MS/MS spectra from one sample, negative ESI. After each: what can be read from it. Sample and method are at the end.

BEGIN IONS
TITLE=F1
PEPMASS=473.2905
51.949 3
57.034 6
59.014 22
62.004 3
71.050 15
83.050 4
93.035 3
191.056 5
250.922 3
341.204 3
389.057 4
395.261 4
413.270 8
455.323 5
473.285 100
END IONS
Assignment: Mass differences fit C2H4O2 to 413.270. Low-mass fragments fit 93.035 C6H5O-, 83.050 C5H7O-, 71.050 C4H7O-, 59.014 C2H3O2-, 57.034 C3H5O-. No confident formula. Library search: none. Energy setting: 27.5.

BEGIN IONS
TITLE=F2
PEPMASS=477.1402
59.014 16 C2H3O2-
65.003 5 C4HO-
97.029 4 C5H5O2-
121.030 5 C7H5O2-
134.037 31 C8H6O2-•
135.045 14 C8H7O2-
149.061 5 C9H9O2-
165.019 29 C8H5O4-
178.027 6
210.017 11 C9H6O6-•
282.053 7
285.041 10 C15H9O6-
297.076 12 C17H13O5-
299.056 14 C16H11O6-
300.064 27 C16H12O6-•
315.087 100 C17H15O6-
477.141 6 C23H25O11- precursor
END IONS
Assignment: Tentatively COc1cc(O)c2c(c1)OC(c1ccc(OC3OC(CO)C(O)C(O)C3O)c(OC)c1)CC2=O or a related isomer (C23H26O11, [M-H]-). Likely class: Flavonoids. Estimated probability 0.50. Energy setting: 27.5.

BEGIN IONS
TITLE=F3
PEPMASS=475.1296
71.014 19 C3H3O2-
72.993 5 C2HO3-
115.004 58 C4H3O4-
133.014 100 C4H5O5-
191.056 10 C7H11O6-
END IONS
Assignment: Best ion formula, uncertain: C16H27O16-. Estimated probability 0.51. Energy setting: 27.5.

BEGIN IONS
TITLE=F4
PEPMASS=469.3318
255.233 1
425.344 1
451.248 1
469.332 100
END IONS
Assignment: Composition C30H45O4-; not identified further. Energy setting: 27.5.

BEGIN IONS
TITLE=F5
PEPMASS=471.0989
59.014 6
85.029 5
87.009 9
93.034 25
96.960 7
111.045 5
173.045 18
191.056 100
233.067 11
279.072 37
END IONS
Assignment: Ranked ion formulas (unconfirmed): C16H23O16-, score 0.85. Under C16H23O16-: fragment formulas: 279.072 C10H15O9-, 233.067 C9H13O7-, 191.056 C7H11O6-, 173.045 C7H9O5-, 111.045 C6H7O2-, 93.034 C6H5O-, 87.009 C3H3O3-, 85.029 C4H5O2-, 59.014 C2H3O2-. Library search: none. Energy setting: 27.5.

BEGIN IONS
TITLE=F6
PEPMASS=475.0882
59.014 23 C2H3O2-
71.014 12 C3H3O2-
85.029 18 C4H5O2-
95.014 5 C5H3O2-
99.009 5 C4H3O3-
113.024 20 C5H5O3-
175.024 6 C6H7O6-
256.038 7
284.033 100 C15H8O6-•
299.056 75 C16H11O6-
475.087 7 C22H19O12- precursor
END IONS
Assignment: Tentatively COc1ccc(-c2cc(=O)c3c(O)cc(O)cc3o2)cc1OC1OC(C(=O)O)C(O)C(O)C1O or a related isomer (C22H20O12, [M-H]-). Likely class: Flavonoids. Estimated probability 0.51. Energy setting: 27.5.

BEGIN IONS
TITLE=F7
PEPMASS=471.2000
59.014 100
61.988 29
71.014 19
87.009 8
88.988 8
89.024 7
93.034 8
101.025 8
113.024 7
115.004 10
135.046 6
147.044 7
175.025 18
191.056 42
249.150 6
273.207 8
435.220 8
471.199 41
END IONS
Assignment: Low-mass fragments fit 115.004 C4H3O4-, 113.024 C5H5O3-, 101.025 C4H5O3-, 93.034 C6H5O-, 89.024 C3H5O3-, 87.009 C3H3O3-, 71.014 C3H3O2-, 59.014 C2H3O2-. No confident formula. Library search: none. Energy setting: 27.5.

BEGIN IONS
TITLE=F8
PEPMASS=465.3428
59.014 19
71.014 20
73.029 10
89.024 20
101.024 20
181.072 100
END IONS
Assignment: Low-mass fragments fit 101.024 C4H5O3-, 89.024 C3H5O3-, 73.029 C3H5O2-, 71.014 C3H3O2-, 59.014 C2H3O2-. Often a marker: 89.024 (lactate); isomers are possible. No confident formula. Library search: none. Energy setting: 27.5.

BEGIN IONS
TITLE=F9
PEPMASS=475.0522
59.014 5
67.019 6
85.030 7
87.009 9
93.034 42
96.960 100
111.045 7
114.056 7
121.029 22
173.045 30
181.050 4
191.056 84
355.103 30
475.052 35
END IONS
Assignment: Low-mass fragments fit 114.056 C5H8NO2-, 111.045 C6H7O2-, 93.034 C6H5O-, 87.009 C3H3O3-, 85.030 C4H5O2-, 67.019 C4H3O-, 59.014 C2H3O2-. Often a marker: 93.034 (phenolate); isomers are possible. No confident formula. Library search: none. Energy setting: 27.5.

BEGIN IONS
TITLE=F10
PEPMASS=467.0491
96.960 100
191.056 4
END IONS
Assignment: Reads as inorganic or metal-containing ion. Estimated probability 0.80. Energy setting: 27.5.

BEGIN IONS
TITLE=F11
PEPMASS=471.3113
59.014 5 C2H3O2-
71.014 1 C3H3O2-
71.050 7 C4H7O-
73.029 1 C3H5O2-
85.030 1 C4H5O2-
101.061 4 C5H9O2-
311.200 2 C21H27O2-
323.146 1
323.203 2
341.213 4
371.224 5
387.255 2 C24H35O4-
395.259 1 C26H35O3-
423.290 5 C28H39O3-
425.271 7
441.301 5 C28H41O4-
453.300 1 C29H41O4-
471.312 100 C29H43O5- precursor
END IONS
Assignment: Best ion formula, uncertain: C29H43O5-. Estimated probability 0.70. Energy setting: 27.5.

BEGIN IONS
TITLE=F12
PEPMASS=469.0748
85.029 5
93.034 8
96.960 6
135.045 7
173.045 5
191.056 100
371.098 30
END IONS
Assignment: Mass differences fit H3PO4 to 371.098. Low-mass fragments fit 93.034 C6H5O-. No confident formula. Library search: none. Energy setting: 27.5.

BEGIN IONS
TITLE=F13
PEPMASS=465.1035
57.034 14 C3H5O-
109.030 5 C6H5O2-
124.016 11 C6H4O3-•
125.024 100 C6H5O3-
133.029 6 C8H5O2-
151.004 12
151.040 7 C8H7O3-
152.012 20 C7H4O4-•
153.019 6 C7H5O4-
175.040 5 C10H7O3-
217.050 8 C12H9O4-
259.061 9 C14H11O5-
275.056 6 C14H11O6-
285.041 21 C15H9O6-
303.052 7 C15H11O7-
437.109 12 C20H21O11-
447.094 5 C21H19O11-
465.104 54 C21H21O12- precursor
END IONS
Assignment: Likely O=C1c2c(O)cc(O)cc2OC(c2ccc(O)c(OC3OC(CO)C(O)C(O)C3O)c2)C1O or a close isomer (C21H22O12, [M-H]-). Likely class: Flavonoids. Estimated probability 0.71. Energy setting: 27.5.

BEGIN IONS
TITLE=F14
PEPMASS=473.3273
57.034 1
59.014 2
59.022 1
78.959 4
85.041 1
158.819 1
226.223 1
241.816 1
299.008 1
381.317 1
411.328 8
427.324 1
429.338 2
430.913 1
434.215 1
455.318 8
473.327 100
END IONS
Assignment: Best ion formula, uncertain: C29H45O5-. Energy setting: 27.5.

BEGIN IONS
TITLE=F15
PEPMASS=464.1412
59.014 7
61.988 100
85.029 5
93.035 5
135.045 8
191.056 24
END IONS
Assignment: Low-mass fragments fit 85.029 C4H5O2-, 59.014 C2H3O2-. Ranked ion formulas (unconfirmed): C18H26NO13-, score 0.48; C19H30NO8S2-, score 0.25. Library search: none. Energy setting: 27.5.

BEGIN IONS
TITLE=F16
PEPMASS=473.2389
59.014 100 C2H3O2-
251.165 35 C15H23O3-
END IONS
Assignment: Best ion formula, uncertain: C23H37O10-. Estimated probability 0.83. Energy setting: 27.5.

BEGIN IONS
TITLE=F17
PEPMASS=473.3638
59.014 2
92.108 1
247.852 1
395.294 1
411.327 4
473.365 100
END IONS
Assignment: Low-mass fragments fit 59.014 C2H3O2-. Ranked ion formulas (unconfirmed): C30H49O4-, score 0.42. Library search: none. Energy setting: 27.5.

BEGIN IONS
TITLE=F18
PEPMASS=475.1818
55.019 9 C3H3O-
57.035 5 C3H5O-
59.014 79 C2H3O2-
71.014 71 C3H3O2-
73.029 32 C3H5O2-
83.014 14 C4H3O2-
85.029 46 C4H5O2-
89.024 14 C3H5O3-
95.014 6 C5H3O2-
99.009 15 C4H3O3-
101.024 67 C4H5O3-
113.024 35 C5H5O3-
159.031 6
161.045 32 C6H9O5-
191.056 11 C7H11O6-
283.118 100 C14H19O6-
415.161 88 C19H27O10-
END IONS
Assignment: Tentatively CC1OC(OCc2ccccc2)C(O)C(OC2OC(CO)C(O)C(O)C2O)C1O or a related isomer (C19H28O10, [M+CH3COO]-). Estimated probability 0.51. Energy setting: 27.5.

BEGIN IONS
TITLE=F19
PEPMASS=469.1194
59.014 30 C2H3O2-
69.034 11 C4H5O-
71.014 29 C3H3O2-
85.029 19 C4H5O2-
87.009 100 C3H3O3-
89.024 21 C3H5O3-
96.960 27
99.009 14 C4H3O3-
101.024 9 C4H5O3-
112.988 38 C4HO4-
113.024 17 C5H5O3-
119.035 8 C4H7O4-
142.998 7 C5H3O5-
157.014 7 C6H5O5-
173.009 7 C6H5O6-
175.025 40 C6H7O6-
179.056 8 C6H11O6-
191.056 14 C7H11O6-
END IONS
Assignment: Best ion formula, uncertain: C17H25O15-. Estimated probability 0.78. Energy setting: 27.5.

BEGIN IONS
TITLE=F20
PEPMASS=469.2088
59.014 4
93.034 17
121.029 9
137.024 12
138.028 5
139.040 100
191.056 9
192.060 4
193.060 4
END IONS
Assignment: Low-mass fragments fit 139.040 C7H7O3-, 93.034 C6H5O-. Often a marker: 93.034 (phenolate); isomers are possible. Ranked ion formulas (unconfirmed): C24H29N4O6-, score 0.17. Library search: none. Energy setting: 27.5.

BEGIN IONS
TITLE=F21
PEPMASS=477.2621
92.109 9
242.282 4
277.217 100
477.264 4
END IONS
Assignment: Ranked ion formulas (unconfirmed): C23H42O8P-, score 0.52. If right, neutral C23H43O8P, [M-H]-. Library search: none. Energy setting: 27.5.

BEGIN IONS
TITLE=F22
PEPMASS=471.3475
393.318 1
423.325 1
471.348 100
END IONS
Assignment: Composition C30H47O4-; not identified further. Energy setting: 27.5.

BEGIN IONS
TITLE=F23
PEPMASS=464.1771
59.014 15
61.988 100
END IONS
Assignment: Low-mass fragments fit 59.014 C2H3O2-. Ranked ion formulas (unconfirmed): C19H30NO12-, score 0.83. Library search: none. Energy setting: 27.5.

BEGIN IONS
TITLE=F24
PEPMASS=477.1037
59.014 31 C2H3O2-
93.034 15 C6H5O-
121.029 13 C7H5O2-
125.024 15 C6H5O3-
139.040 100 C7H7O3-
149.996 11
160.017 33
168.006 18 C7H4O5-•
175.040 33 C10H7O3-
242.022 12
243.029 53 C13H7O5-
257.045 17 C14H9O5-
270.016 13
271.025 51
285.040 26 C15H9O6-
314.043 51 C16H10O7-•
337.093 31 C16H17O8-
477.103 91 C22H21O12- precursor
END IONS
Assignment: Likely formula C22H22O12 ([M-H]-, ion C22H21O12-). Likely class: Flavonoids. Estimated probability 0.99. Energy setting: 27.5.
Possible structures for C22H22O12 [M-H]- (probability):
- Rhamnetin 3-galactoside, COc1cc(O)c2c(=O)c(OC3OC(CO)C(O)C(O)C3O)c(-c3ccc(O)c(O)c3)oc2c1 (0.22)
- Azaleatin 3-O-glucoside, COc1cc(O)cc2oc(-c3ccc(O)c(O)c3)c(OC3OC(CO)C(O)C(O)C3O)c(=O)c12 (0.05)
- other (0.73)

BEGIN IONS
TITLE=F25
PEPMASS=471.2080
59.014 76 C2H3O2-
71.014 69 C3H3O2-
73.029 32 C3H5O2-
83.014 18 C4H3O2-
85.029 40 C4H5O2-
89.024 13 C3H5O3-
99.009 13 C4H3O3-
101.024 75 C4H5O3-
113.024 31 C5H5O3-
123.045 14 C7H7O2-
125.024 19 C6H5O3-
161.045 24 C6H9O5-
167.035 32 C8H7O4-
229.087 11 C14H13O3-
279.145 100 C12H23O7-
345.062 9
411.187 92 C17H31O11-
435.139 10
END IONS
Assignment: Likely formula C17H32O11 ([M+CH3COO]-, ion C19H35O13-). Likely class: Fatty Acyls. Estimated probability 0.84. Energy setting: 27.5.

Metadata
Species named by the depositors: Nerium oleander
Acquired on: Q Exactive
Study: Reference metabolome of Nerium oleander, several tissues, redundant spectra removed
